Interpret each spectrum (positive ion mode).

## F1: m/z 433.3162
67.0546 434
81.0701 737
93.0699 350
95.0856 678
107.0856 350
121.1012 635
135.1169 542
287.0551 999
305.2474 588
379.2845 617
C23H45O7+; most likely C23H44O7 as [M+H]+. No structure assigned. Likely class: Fatty Acyls. Retention 233 s.
Peak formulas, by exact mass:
379.2845 = C23H39O4+ loss of 3 H2O
305.2474 = C20H33O2+
107.0856 = C8H11+
95.0856 = C7H11+
93.0699 = C7H9+
81.0701 = C6H9+
67.0546 = C5H7+

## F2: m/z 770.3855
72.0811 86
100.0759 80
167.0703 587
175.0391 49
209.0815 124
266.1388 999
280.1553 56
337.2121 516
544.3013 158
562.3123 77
Fragments with one fitting formula: 167.0703 C9H11O3+, 100.0759 C5H10NO+, 72.0811 C4H10N+. Retention 236 s.

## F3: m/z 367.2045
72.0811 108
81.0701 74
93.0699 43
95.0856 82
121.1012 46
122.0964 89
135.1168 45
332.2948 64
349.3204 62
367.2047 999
Fragments with one fitting formula: 122.0964 C8H12N+, 95.0856 C7H11+, 93.0699 C7H9+, 81.0701 C6H9+, 72.0811 C4H10N+. Candidate ion formulas, none certain: C19H31N2O3S+ 0.30. Retention 236 s.

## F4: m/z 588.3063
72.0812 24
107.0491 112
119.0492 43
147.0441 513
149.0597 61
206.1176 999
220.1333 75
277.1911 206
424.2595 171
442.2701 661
Fragments with one fitting formula: 107.0491 C7H7O+. Candidate ion formulas, none certain: C34H42N3O6+ 0.40. Retention 238 s.

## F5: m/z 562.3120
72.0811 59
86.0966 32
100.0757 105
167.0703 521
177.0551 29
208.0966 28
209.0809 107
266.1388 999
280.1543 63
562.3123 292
Best ion formula, uncertain: C25H50NNaO9P+. This ion alone may not settle the call. Retention 239 s.
Peak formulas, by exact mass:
562.3123 = precursor
280.1543 = C15H22NO4+
266.1388 = C14H20NO4+
209.0809 = C11H13O4+
167.0703 = C9H11O3+
100.0757 = C5H10NO+
72.0811 = C4H10N+

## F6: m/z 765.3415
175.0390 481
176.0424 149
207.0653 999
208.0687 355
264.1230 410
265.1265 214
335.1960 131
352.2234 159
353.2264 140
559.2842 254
C40H50N3O12+; most likely C40H49N3O12 as [M+H]+. No structure assigned. The selected precursor is its M+1 isotope peak. Retention 240 s.

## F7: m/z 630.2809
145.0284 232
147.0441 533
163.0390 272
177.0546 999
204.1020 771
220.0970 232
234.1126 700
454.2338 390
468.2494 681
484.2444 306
Tentatively COc1cc(C=CC(=O)NCCCCN(CCCNC(=O)C=Cc2ccc(O)cc2)C(=O)C=Cc2ccc(O)c(O)c2)ccc1O or a related isomer (C35H39N3O8, [M+H]+). Likely class: Cinnamic acids and derivatives. Retention 242 s.
Ranked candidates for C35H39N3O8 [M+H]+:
COc1cc(C=CC(=O)NCCCCN(CCCNC(=O)C=Cc2ccc(O)cc2)C(=O)C=Cc2ccc(O)c(O)c2)ccc1O, p=35%
COc1cc(C=CC(=O)NCCCN(CCCCNC(=O)C=Cc2ccc(O)cc2)C(=O)C=Cc2ccc(O)c(O)c2)ccc1O, p=18%
COc1cc(C=CC(=O)N(CCCCN(CCCN)C(=O)C=Cc2ccc(O)cc2)C(=O)C=Cc2ccc(O)c(O)c2)ccc1O, p=3%
other, p=44%
Peak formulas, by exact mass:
484.2444 = C26H34N3O6+
468.2494 = C26H34N3O5+
454.2338 = C25H32N3O5+
234.1126 = C13H16NO3+
220.0970 = C12H14NO3+
204.1020 = C12H14NO2+
177.0546 = C10H9O3+
163.0390 = C9H7O3+
147.0441 = C9H7O2+
145.0284 = C9H5O2+

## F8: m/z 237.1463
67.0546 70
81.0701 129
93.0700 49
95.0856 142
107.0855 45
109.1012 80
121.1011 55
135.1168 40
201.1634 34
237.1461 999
C12H22NaO3+; most likely C12H22O3 as [M+Na]+. No structure assigned. Retention 243 s.
Peak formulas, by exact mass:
237.1461 = precursor
109.1012 = C8H13+
107.0855 = C8H11+
95.0856 = C7H11+
93.0700 = C7H9+
81.0701 = C6H9+
67.0546 = C5H7+

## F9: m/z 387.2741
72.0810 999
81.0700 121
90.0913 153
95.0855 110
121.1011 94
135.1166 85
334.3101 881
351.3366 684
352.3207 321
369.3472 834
Fragments with one fitting formula: 95.0855 C7H11+, 90.0913 C4H12NO+, 81.0700 C6H9+, 72.0810 C4H10N+. Retention 243 s.

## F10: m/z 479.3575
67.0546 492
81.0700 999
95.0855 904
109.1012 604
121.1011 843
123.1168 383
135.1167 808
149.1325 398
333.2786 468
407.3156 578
Best ion formula, uncertain: C25H51O8+. The call may need more than this one scan. Retention 243 s.
Peak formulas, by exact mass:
407.3156 = C25H43O4+ loss of H8O4
333.2786 = C22H37O2+
149.1325 = C11H17+
123.1168 = C9H15+
109.1012 = C8H13+
95.0855 = C7H11+
81.0700 = C6H9+
67.0546 = C5H7+

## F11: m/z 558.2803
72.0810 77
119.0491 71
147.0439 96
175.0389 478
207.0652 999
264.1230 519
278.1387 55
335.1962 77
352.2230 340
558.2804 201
Tentatively N(1),N(8)-bis(sinapoyl)-spermidine, COc1cc(C=CC(=O)NCCCCNCCCNC(=O)C=Cc2cc(OC)c(O)c(OC)c2)cc(OC)c1O or a related isomer (C29H39N3O8, [M+H]+). Retention 244 s.
Ranked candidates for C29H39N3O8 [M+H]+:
N(1),N(8)-bis(sinapoyl)-spermidine, COc1cc(C=CC(=O)NCCCCNCCCNC(=O)C=Cc2cc(OC)c(O)c(OC)c2)cc(OC)c1O, p=33%
COc1cc(C=CC(=O)NCCCCN(CCCN)C(=O)C=Cc2cc(OC)c(O)c(OC)c2)cc(OC)c1O, p=11%
COc1cc(C=CC(=O)NCCCN(CCCCN)C(=O)C=Cc2cc(OC)c(O)c(OC)c2)cc(OC)c1O, p=9%
other, p=47%
Peak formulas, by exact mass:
558.2804 = precursor
352.2230 = C18H30N3O4+
335.1962 = C18H27N2O4+
278.1387 = C15H20NO4+
264.1230 = C14H18NO4+
207.0652 = C11H11O4+
175.0389 = C10H7O3+
147.0439 = C9H7O2+
119.0491 = C8H7O+
72.0810 = C4H10N+

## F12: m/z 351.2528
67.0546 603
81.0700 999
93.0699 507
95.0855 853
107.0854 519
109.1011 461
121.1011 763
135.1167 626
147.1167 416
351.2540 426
A weak lead: MG 18:4, C21H34O4, [M+H]+. Retention 245 s.
Peak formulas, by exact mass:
351.2540 = precursor
147.1167 = C11H15+
109.1011 = C8H13+
107.0854 = C8H11+
95.0855 = C7H11+
93.0699 = C7H9+
81.0700 = C6H9+
67.0546 = C5H7+

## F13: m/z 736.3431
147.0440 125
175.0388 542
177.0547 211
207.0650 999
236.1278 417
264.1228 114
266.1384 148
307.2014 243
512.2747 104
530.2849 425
Unassigned. Retention 248 s.

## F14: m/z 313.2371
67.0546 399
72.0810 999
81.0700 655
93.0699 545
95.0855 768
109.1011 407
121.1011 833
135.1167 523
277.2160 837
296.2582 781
Composition C18H33O4+; not identified further. Retention 248 s.
Peak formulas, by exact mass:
277.2160 = C18H29O2+ loss of 2 H2O
109.1011 = C8H13+
95.0855 = C7H11+
93.0699 = C7H9+
81.0700 = C6H9+
67.0546 = C5H7+

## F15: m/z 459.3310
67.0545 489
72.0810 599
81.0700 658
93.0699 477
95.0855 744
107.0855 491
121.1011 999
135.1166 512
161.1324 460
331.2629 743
Fragments with one fitting formula: 161.1324 C12H17+, 107.0855 C8H11+, 95.0855 C7H11+, 93.0699 C7H9+, 81.0700 C6H9+, 72.0810 C4H10N+, 67.0545 C5H7+. Retention 248 s.

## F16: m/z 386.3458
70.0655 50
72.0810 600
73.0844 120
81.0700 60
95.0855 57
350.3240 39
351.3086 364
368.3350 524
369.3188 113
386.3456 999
Composition C22H45N2O3+; not identified further. The selected precursor is its M+1 isotope peak. Retention 249 s.

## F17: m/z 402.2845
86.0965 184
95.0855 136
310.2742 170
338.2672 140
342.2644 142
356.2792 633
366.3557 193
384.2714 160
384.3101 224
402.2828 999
Best ion formula, uncertain: C21H40NO6+. Retention 250 s.
Peak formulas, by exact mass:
402.2828 = precursor
356.2792 = C20H38NO4+ loss of CH2O2
342.2644 = C19H36NO4+ loss of C2H4O2
310.2742 = C19H36NO2+ loss of C2H4O4
95.0855 = C7H11+
86.0965 = C5H12N+

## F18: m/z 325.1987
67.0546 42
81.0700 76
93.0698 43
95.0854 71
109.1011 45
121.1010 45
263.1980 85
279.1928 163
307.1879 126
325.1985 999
Neutral losses: H2O to 307.1879, CH2O2 to 279.1928. Candidate ion formulas, none certain: C16H30NaO5+ 0.52. If right, neutral C16H30O5, [M+Na]+. Under C16H30NaO5+: main product ions: 307.1879 C16H28NaO4+, 279.1928 C15H28NaO3+, 263.1980 C15H28NaO2+, 109.1011 C8H13+, 95.0854 C7H11+, 93.0698 C7H9+, 81.0700 C6H9+, 67.0546 C5H7+. Retention 253 s.

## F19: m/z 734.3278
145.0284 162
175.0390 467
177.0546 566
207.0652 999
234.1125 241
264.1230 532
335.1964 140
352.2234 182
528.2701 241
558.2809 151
Candidate ion formulas, none certain: C39H48N3O11+ 0.14. Retention 254 s.

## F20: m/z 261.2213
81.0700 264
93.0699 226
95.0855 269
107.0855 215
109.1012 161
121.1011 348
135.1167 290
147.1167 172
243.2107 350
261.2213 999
A weak lead: FA 18:3, C18H30O2, [M+H-H2O]+. Retention 258 s.
Peak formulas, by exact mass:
261.2213 = precursor
243.2107 = C18H27+ loss of H2O
147.1167 = C11H15+
109.1012 = C8H13+
107.0855 = C8H11+
95.0855 = C7H11+
93.0699 = C7H9+
81.0700 = C6H9+

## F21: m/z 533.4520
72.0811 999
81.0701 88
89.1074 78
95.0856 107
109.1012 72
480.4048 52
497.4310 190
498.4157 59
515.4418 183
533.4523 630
C29H61N2O6+; most likely C29H60N2O6 as [M+H]+. No structure assigned. Likely class: Fatty Acyls. Retention 258 s.
Peak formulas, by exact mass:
533.4523 = precursor
515.4418 = C29H59N2O5+ loss of H2O
498.4157 = C29H56NO5+ loss of H2O + NH3
497.4310 = C29H57N2O4+ loss of 2 H2O
480.4048 = C29H54NO4+ loss of 2 H2O + NH3
109.1012 = C8H13+
95.0856 = C7H11+
89.1074 = C4H13N2+
81.0701 = C6H9+
72.0811 = C4H10N+

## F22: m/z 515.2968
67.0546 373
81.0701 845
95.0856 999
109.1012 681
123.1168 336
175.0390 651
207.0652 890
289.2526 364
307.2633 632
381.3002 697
Fragments with one fitting formula: 123.1168 C9H15+, 109.1012 C8H13+, 95.0856 C7H11+, 81.0701 C6H9+, 67.0546 C5H7+. Retention 259 s.

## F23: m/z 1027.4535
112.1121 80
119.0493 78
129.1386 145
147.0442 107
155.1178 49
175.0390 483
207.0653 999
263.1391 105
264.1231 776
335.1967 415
Fragments with one fitting formula: 129.1386 C7H17N2+, 112.1121 C7H14N+. Retention 261 s.

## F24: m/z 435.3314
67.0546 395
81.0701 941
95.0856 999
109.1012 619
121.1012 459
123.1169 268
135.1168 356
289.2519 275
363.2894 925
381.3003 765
Neutral losses: 3 H2O to 381.3003. Candidate ion formulas, none certain: C23H47O7+ 0.84. If right, neutral C23H46O7, [M+H]+. Under C23H47O7+: fragment formulas: 381.3003 C23H41O4+, 363.2894 C23H39O3+, 289.2519 C20H33O+, 123.1169 C9H15+, 109.1012 C8H13+, 95.0856 C7H11+, 81.0701 C6H9+, 67.0546 C5H7+. Retention 262 s.

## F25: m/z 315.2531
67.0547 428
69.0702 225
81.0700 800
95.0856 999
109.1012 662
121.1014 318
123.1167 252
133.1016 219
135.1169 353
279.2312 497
A weak lead: FA 18:1;O2, C18H34O4, [M+H]+. Retention 262 s.
Peak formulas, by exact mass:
279.2312 = C18H31O2+ loss of 2 H2O
133.1016 = C10H13+
123.1167 = C9H15+
109.1012 = C8H13+
95.0856 = C7H11+
81.0700 = C6H9+
69.0702 = C5H9+
67.0547 = C5H7+

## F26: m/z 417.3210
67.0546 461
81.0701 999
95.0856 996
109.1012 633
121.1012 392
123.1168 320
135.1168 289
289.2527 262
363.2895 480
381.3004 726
Neutral losses: 2 H2O to 381.3004, 3 H2O to 363.2895. Fragments with one fitting formula: 123.1168 C9H15+, 109.1012 C8H13+, 95.0856 C7H11+, 81.0701 C6H9+, 67.0546 C5H7+. Retention 264 s.

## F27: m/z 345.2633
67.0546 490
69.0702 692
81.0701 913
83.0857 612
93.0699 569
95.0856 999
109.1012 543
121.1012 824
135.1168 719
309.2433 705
A weak lead: MG 16:1;O, C19H36O5, [M+H]+. Retention 264 s.
Peak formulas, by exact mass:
309.2433 = C19H33O3+ loss of 2 H2O
109.1012 = C8H13+
95.0856 = C7H11+
93.0699 = C7H9+
83.0857 = C6H11+
81.0701 = C6H9+
69.0702 = C5H9+
67.0546 = C5H7+

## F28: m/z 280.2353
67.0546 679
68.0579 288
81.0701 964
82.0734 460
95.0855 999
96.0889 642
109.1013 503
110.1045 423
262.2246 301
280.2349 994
Composition C18H31O2+; not identified further. Likely class: Fatty Acyls. The selected precursor is its M+1 isotope peak. Retention 265 s.

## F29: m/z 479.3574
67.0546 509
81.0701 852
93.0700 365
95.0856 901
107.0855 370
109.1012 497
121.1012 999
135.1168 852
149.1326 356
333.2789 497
Best ion formula, uncertain: C25H51O8+. This ion alone may not settle the call. Retention 267 s.
Peak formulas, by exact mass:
333.2789 = C22H37O2+
149.1326 = C11H17+
109.1012 = C8H13+
107.0855 = C8H11+
95.0856 = C7H11+
93.0700 = C7H9+
81.0701 = C6H9+
67.0546 = C5H7+

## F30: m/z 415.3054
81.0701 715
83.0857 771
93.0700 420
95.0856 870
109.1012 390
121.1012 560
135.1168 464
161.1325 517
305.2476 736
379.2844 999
A weak lead: MG 20:2;O2, C23H42O6, [M+H]+. Retention 268 s.
Peak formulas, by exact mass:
379.2844 = C23H39O4+ loss of 2 H2O
305.2476 = C20H33O2+
161.1325 = C12H17+
109.1012 = C8H13+
95.0856 = C7H11+
93.0700 = C7H9+
83.0857 = C6H11+
81.0701 = C6H9+

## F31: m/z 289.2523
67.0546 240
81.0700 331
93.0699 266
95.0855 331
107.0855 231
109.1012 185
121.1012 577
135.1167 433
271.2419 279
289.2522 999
C20H33O+; most likely C20H34O2 as [M+H-H2O]+. No structure assigned. Likely class: Fatty Acyls. Retention 270 s.
Peak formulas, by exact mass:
289.2522 = precursor
271.2419 = C20H31+ loss of H2O
109.1012 = C8H13+
107.0855 = C8H11+
95.0855 = C7H11+
93.0699 = C7H9+
81.0700 = C6H9+
67.0546 = C5H7+

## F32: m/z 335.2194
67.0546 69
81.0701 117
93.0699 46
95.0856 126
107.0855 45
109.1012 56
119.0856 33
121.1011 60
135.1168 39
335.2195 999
C18H32NaO4+; most likely C18H32O4 as [M+Na]+. No structure assigned. Retention 272 s.
Peak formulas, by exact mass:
335.2195 = precursor
119.0856 = C9H11+
109.1012 = C8H13+
107.0855 = C8H11+
95.0856 = C7H11+
93.0699 = C7H9+
81.0701 = C6H9+
67.0546 = C5H7+

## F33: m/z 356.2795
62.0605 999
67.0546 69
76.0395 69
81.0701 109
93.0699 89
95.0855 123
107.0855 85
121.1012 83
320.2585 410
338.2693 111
A weak lead: NAE 18:2;O2, C20H37NO4, [M+H]+. Retention 273 s.
Peak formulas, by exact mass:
338.2693 = C20H36NO3+ loss of H2O
320.2585 = C20H34NO2+ loss of 2 H2O
107.0855 = C8H11+
95.0855 = C7H11+
93.0699 = C7H9+
81.0701 = C6H9+
76.0395 = C2H6NO2+
67.0546 = C5H7+
62.0605 = C2H8NO+

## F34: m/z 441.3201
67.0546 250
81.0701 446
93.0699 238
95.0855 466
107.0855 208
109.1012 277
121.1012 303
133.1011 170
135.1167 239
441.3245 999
Candidate ion formulas, none certain: C25H45O6+ 0.55. If right, neutral C25H44O6, [M+H]+. Under C25H45O6+: assigned ions: 133.1011 C10H13+, 109.1012 C8H13+, 107.0855 C8H11+, 95.0855 C7H11+, 93.0699 C7H9+, 81.0701 C6H9+, 67.0546 C5H7+. Retention 273 s.

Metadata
Source given for the study: environmental samples
Mass spectrometer: Q Exactive
Sample: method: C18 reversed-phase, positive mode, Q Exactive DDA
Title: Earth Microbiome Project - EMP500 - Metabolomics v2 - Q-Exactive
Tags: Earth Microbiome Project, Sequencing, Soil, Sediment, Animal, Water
